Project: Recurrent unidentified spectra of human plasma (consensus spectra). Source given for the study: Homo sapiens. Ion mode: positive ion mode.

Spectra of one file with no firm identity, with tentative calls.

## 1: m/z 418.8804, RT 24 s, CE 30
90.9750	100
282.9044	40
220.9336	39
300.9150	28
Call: Reads as inorganic or metal-containing ion.

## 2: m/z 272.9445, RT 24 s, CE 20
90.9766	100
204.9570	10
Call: Reads as inorganic or metal-containing ion. This scan alone may not settle the call.

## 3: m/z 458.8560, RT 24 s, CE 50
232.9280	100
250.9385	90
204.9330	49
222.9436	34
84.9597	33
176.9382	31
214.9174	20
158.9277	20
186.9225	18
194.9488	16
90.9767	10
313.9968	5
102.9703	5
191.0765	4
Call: Reads as inorganic or metal-containing ion.

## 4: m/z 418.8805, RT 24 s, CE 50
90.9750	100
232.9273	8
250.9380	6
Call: Reads as inorganic or metal-containing ion.

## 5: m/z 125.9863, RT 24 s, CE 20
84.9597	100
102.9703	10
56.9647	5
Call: Likely calcium adduct ion: CaC3H4NO2+.

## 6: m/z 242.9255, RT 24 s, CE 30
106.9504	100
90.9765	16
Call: Reads as inorganic or metal-containing ion. This scan alone may not settle the call.

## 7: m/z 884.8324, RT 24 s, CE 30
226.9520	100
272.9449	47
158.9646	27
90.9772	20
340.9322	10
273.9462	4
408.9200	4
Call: Likely salt cluster ion: C12H23O24S2PNa7K2+.

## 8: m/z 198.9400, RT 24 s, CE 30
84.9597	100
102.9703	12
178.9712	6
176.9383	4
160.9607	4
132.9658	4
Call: Reads as inorganic or metal-containing ion.

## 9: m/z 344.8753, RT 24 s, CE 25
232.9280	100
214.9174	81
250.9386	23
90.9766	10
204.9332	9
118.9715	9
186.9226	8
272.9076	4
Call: Reads as inorganic or metal-containing ion.

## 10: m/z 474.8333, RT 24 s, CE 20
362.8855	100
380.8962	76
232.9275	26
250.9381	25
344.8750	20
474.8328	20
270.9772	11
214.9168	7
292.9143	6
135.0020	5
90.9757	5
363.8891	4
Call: Reads as inorganic or metal-containing ion.

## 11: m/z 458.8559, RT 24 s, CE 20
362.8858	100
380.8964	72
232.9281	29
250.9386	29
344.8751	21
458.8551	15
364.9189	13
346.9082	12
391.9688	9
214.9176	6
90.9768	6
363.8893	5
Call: Reads as inorganic or metal-containing ion.

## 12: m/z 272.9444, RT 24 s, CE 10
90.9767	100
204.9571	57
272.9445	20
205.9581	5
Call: Reads as inorganic or metal-containing ion. This scan alone may not settle the call.

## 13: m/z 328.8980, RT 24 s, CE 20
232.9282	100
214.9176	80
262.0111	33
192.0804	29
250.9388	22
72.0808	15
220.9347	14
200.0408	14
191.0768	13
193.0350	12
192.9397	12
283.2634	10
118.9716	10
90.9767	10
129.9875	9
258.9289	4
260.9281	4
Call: Reads as inorganic or metal-containing ion.

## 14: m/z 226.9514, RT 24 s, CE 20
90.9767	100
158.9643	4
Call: Likely salt cluster ion: C3H3O6Na4+.

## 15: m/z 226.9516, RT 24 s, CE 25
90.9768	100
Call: Likely salt cluster ion: C3H3O6Na4+. This scan alone may not settle the call.

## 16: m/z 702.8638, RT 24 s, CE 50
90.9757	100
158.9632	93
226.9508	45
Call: Likely salt cluster ion: C7H14O21P2Na9+. This scan alone may not settle the call.

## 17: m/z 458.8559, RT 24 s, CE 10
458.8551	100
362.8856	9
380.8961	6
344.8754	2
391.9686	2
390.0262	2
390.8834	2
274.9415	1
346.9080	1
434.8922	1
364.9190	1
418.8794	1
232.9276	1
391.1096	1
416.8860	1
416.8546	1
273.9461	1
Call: Reads as inorganic or metal-containing ion.

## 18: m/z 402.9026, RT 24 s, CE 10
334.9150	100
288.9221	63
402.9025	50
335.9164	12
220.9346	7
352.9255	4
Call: Reads as inorganic or metal-containing ion.

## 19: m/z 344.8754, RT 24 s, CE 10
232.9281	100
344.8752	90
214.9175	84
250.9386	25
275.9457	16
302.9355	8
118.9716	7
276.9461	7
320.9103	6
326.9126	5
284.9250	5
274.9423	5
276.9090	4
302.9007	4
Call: Reads as inorganic or metal-containing ion.

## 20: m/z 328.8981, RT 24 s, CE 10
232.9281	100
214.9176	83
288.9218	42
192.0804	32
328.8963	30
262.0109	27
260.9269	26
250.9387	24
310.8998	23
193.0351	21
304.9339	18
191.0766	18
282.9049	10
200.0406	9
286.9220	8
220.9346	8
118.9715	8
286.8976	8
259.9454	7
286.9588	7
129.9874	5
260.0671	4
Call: Reads as inorganic or metal-containing ion.

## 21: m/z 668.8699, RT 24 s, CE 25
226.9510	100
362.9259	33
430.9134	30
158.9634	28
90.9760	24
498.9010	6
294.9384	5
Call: Reads as inorganic or metal-containing ion.

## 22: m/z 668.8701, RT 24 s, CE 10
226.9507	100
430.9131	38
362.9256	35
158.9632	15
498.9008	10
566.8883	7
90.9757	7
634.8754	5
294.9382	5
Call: Reads as inorganic or metal-containing ion.
